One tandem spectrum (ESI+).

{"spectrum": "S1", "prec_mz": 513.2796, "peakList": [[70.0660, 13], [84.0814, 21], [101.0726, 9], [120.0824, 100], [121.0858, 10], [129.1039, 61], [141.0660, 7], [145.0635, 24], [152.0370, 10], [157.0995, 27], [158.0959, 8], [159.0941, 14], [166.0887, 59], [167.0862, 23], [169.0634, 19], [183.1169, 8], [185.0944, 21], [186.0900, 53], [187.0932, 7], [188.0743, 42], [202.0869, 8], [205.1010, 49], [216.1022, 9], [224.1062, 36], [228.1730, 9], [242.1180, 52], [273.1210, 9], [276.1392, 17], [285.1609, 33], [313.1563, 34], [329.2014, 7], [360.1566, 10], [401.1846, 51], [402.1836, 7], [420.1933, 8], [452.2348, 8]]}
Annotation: Low-mass fragments fit 158.0959 C11H12N+, 84.0814 C5H10N+, 70.0660 C4H8N+. Commonly read as 84.0814 (lysine or pipecolate immonium), though other structures fit. Elutes at 2.6 min.

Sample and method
Organism or sample type: Mus musculus
Instrument: impact
Method: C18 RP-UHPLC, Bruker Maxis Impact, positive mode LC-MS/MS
